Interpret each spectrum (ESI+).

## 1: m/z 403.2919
{65.0374, 4.6},{74.0969, 59.7} <C4H12N+>,{75.1001, 5.1},{119.9750, 4.6},{181.0760, 9.2},{183.9574, 4.5},{222.1090, 15.6},{227.0793, 5.5},{248.1063, 5.1},{403.2921, 100.0} <precursor>
Call: C22H40N2NaO3+; most likely C22H40N2O3 as [M+Na]+. No structure assigned. Another ion of the same compound would help confirm this. (p = 0.81). Elutes at 5.1 min.

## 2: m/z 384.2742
{57.0704, 12.2} <C4H9+>,{74.0970, 100.0} <C4H12N+>,{76.9001, 5.6},{129.0340, 5.9} <C9H5O+>,{176.0767, 5.7},{217.8539, 84.2},{272.9578, 7.3},{281.1484, 6.0},{341.0276, 6.5}
Call: Tentative composition C21H38NO5+. (p = 0.71). Elutes at 4.9 min.

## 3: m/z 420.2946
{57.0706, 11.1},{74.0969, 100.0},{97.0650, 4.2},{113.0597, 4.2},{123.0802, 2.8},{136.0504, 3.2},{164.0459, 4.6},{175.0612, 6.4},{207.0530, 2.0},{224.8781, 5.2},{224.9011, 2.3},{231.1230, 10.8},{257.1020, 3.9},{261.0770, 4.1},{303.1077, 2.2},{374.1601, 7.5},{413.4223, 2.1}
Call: Low-mass fragments fit 74.0969 C4H12N+. Tentative formulas, best first: C21H42NO7+, score 0.45. Elutes at 4.3 min.

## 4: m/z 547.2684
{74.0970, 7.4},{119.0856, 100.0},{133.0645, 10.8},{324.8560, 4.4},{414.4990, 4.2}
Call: Tentative formulas, best first: C33H39O7+, score 0.58. The first would be C33H38O7 as [M+H]+. If C33H39O7+: assigned ions: 133.0645 C9H9O+, 119.0856 C9H11+. Elutes at 5.0 min.

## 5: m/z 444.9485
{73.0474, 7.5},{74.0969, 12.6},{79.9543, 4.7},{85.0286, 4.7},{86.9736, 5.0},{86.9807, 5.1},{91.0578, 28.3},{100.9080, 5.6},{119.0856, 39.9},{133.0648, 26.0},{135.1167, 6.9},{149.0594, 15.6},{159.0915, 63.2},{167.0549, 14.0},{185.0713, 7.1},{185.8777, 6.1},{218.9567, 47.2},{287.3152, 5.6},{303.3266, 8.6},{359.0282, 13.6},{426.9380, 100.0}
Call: Precursor loses H2O to 426.9380. Low-mass fragments fit 159.0915 C10H11N2+, 135.1167 C10H15+, 119.0856 C9H11+, 74.0969 C4H12N+. Commonly read as 159.0915 (tryptophan immonium), though other structures fit. Elutes at 4.4 min.

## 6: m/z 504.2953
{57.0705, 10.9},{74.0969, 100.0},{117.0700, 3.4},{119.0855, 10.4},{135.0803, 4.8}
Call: Low-mass fragments fit 119.0855 C9H11+, 74.0969 C4H12N+. Elutes at 4.3 min.

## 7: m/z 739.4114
{70.0657, 100.0} <C4H8N+>,{87.9138, 5.2},{183.1488, 13.7} <C10H19N2O+>,{206.0560, 16.7} <C9H8N3O3+>,{220.2794, 32.2},{229.1546, 56.8} <C11H21N2O3+>,{273.1339, 32.5},{301.1273, 13.9} <C12H19N3O6+•>,{398.1789, 7.1} <C15H24N7O6+>,{449.1784, 6.9} <C19H25N6O7+>,{473.2751, 10.9} <C25H37N4O5+>
Call: Tentative composition C37H55N8O8+. (p = 0.71). Elutes at 4.8 min.

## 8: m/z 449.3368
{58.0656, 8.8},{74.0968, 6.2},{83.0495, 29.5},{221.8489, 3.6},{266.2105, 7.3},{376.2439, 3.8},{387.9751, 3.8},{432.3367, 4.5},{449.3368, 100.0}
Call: Tentative formulas, best first: C26H45N2O4+, score 0.52. The first would be C26H44N2O4 as [M+H]+. If C26H45N2O4+: peaks explained: 83.0495 C5H7O+, 74.0968 C4H12N+, 58.0656 C3H8N+. Elutes at 4.3 min.

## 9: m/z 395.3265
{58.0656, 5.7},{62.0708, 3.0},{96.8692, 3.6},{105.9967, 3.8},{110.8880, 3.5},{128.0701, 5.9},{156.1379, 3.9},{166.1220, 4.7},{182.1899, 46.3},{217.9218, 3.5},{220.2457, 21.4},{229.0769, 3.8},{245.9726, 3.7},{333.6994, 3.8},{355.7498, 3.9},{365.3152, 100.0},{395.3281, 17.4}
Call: Composition C23H43N2O3+; not identified further. Elutes at 4.6 min.

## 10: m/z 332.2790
{54.0394, 4.5},{57.0705, 7.6} <C4H9+>,{59.0496, 5.7} <C3H7O+>,{74.0969, 100.0} <C4H12N+>,{105.0699, 4.4} <C8H9+>,{106.8665, 4.7},{158.1047, 5.4},{166.1600, 4.4} <C11H20N+>,{203.1059, 19.8},{204.1099, 32.7},{224.8764, 9.1},{224.8981, 6.3},{266.9995, 4.9}
Call: Tentative composition C18H38NO4+. (p = 0.82). Elutes at 4.3 min.

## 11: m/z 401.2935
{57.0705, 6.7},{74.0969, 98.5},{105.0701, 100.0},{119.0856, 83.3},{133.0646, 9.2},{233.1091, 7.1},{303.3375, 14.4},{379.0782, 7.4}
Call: Low-mass fragments fit 119.0856 C9H11+, 105.0701 C8H9+, 74.0969 C4H12N+. Elutes at 5.0 min.

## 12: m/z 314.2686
{51.9408, 4.4},{57.0705, 10.8} <C4H9+>,{74.0970, 100.0} <C4H12N+>,{208.9456, 4.8},{224.8835, 9.9},{268.0955, 29.8},{286.1080, 10.2}
Call: C18H36NO3+; most likely C18H35NO3 as [M+H]+. No structure assigned. (p = 0.82). Elutes at 4.6 min.
Candidates for C18H35NO3 [M+H]+, with the chance of each: 14-(butylamino)-14-oxotetradecanoic acid, CCCCNC(=O)CCCCCCCCCCCCC(=O)O (9%); CCN(CC)C(=O)CCCCCCCCCCCCC(=O)O (in silico) (5%); not listed (86%)

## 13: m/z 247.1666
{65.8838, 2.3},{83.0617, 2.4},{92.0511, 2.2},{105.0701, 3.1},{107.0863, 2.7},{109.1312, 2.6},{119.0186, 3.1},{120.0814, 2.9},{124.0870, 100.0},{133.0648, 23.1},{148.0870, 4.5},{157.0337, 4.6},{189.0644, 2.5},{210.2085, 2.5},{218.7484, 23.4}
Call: Composition C14H24NaO2+; not identified further. Another ion of the same compound would help confirm this. Elutes at 5.0 min.

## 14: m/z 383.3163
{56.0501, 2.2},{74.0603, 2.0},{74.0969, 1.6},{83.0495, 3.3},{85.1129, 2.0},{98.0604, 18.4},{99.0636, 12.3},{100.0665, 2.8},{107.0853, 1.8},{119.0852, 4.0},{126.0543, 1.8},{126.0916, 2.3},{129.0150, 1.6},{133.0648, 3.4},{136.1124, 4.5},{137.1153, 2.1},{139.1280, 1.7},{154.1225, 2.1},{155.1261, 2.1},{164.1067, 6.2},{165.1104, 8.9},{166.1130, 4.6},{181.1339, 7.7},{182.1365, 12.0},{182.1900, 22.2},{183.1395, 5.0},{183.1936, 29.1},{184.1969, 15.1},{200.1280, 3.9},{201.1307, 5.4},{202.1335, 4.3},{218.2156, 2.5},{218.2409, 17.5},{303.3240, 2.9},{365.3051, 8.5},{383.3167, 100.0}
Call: Low-mass fragments fit 164.1067 C10H14NO+, 154.1225 C9H16NO+, 136.1124 C9H14N+, 126.0916 C7H12NO+, 119.0852 C9H11+, 107.0853 C8H11+, 98.0604 C5H8NO+, 83.0495 C5H7O+, 74.0969 C4H12N+, 74.0603 C3H8NO+. Elutes at 5.2 min.

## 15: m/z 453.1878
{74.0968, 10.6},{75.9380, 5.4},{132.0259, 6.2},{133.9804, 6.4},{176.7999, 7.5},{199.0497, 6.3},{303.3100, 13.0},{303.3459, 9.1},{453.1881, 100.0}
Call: Composition C24H30NaO7+; not identified further. Another ion of the same compound would help confirm this. Elutes at 4.3 min.

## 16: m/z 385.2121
{57.0704, 13.2} <C4H9+>,{66.9536, 5.7},{74.0967, 5.1} <C4H12N+>,{103.0823, 5.6},{132.0430, 7.9},{132.0675, 9.3},{136.9271, 5.8},{146.0592, 11.0} <C9H8NO+>,{158.0596, 9.5} <C10H8NO+>,{171.0916, 6.4} <C11H11N2+>,{182.0590, 20.8},{199.0855, 17.4},{211.1324, 12.9} <C12H19O3+>,{221.1740, 28.3},{223.1323, 8.8} <C13H19O3+>,{225.0652, 8.6} <C13H9N2O2+>,{237.1474, 24.4},{238.1430, 13.2} <C13H20NO3+>,{296.1638, 26.7} <C19H22NO2+ (C3H7NO2 lost)>,{324.1590, 100.0} <C20H22NO3+ (C2H7NO lost)>,{324.2019, 10.1},{331.8824, 6.3},{350.1733, 31.1},{367.2002, 16.2}
Call: Tentative composition C22H29N2O4+. (p = 0.65). Elutes at 4.2 min.

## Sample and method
Source: Bacillus subtilis
Mass spectrometer: Q Exactive HF
Preparation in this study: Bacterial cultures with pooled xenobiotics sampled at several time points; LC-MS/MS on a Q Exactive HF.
Time: time point 0
Method: Q Exactive HF
Study: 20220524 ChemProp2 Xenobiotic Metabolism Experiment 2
